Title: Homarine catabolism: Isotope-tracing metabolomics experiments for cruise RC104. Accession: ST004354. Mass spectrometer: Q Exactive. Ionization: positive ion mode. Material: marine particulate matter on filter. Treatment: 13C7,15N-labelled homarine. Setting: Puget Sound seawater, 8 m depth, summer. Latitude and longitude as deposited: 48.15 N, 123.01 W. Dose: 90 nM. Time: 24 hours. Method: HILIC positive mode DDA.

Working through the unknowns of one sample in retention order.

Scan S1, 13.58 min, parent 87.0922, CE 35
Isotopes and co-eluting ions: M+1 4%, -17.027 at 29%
53.039 3
70.066 100 C4H8N+
87.092 21 precursor
Interpretation: Ion C4H11N2+, likely [M+H]+ of C4H10N2; structure open. (p = 0.85).
Candidates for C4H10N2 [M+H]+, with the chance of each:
  2-methylprop-1-ene-1,1-diamine, CC(C)=C(N)N: 0.11
  1-imino-2-methylpropan-2-amine, CC(C)(N)C=N: 0.04
  but-3-ene-1,1-diamine, C=CCC(N)N: 0.04
  2-(methylideneamino)propan-2-amine, C=NC(C)(C)N: 0.04
  pyrrolidin-3-amine, NC1CCNC1: 0.03
  other: 0.74

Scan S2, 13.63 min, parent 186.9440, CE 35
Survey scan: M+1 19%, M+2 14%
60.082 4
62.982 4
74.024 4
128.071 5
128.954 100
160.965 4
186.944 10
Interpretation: Reads as inorganic or metal-containing ion. (p = 0.80)

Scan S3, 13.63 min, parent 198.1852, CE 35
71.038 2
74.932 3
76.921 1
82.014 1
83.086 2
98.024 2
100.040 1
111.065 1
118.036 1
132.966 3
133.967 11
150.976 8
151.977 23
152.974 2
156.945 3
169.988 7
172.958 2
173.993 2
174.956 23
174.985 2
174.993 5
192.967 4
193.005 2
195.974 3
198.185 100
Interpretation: Reads as inorganic or metal-containing ion. (p = 0.80) The spectrum may be mixed.

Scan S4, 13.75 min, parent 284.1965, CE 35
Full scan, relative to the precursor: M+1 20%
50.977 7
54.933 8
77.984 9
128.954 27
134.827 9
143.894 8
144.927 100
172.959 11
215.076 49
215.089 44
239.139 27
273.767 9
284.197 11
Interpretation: Reads as inorganic or metal-containing ion. This scan alone may not settle the call. (p = 0.78)

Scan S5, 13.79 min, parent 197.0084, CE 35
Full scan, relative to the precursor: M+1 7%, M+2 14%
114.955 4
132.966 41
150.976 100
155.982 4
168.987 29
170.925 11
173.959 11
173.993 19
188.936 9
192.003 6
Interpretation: Reads as inorganic or metal-containing ion. (p = 0.80)

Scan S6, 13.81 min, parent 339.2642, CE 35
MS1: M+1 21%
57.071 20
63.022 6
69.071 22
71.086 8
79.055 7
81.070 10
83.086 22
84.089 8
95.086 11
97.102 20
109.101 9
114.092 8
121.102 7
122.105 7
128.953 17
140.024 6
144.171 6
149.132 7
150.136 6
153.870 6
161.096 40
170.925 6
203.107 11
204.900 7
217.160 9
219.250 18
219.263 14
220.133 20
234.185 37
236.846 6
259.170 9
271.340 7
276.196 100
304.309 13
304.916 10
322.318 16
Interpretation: Fragments with one fitting formula: 161.096 C11H13O+, 121.102 C9H13+, 114.092 C6H12NO+, 109.101 C8H13+, 97.102 C7H13+, 95.086 C7H11+, 83.086 C6H11+, 81.070 C6H9+, 79.055 C6H7+, 71.086 C5H11+, 69.071 C5H9+.

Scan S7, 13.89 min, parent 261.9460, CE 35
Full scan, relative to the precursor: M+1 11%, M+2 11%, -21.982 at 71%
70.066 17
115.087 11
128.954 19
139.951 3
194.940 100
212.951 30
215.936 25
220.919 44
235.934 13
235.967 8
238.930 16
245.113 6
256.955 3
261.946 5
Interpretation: Reads as inorganic or metal-containing ion. (p = 0.80)

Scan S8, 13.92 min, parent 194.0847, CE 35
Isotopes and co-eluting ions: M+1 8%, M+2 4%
58.066 5 C3H8N+
62.982 5
71.074 8
72.081 61 C4H10N+
123.011 20 C3H7O3S+
135.044 26
141.022 3
147.081 6
149.060 2
194.085 100 precursor
Interpretation: Ion formula probably C7H16NO3S+. (p = 0.77)
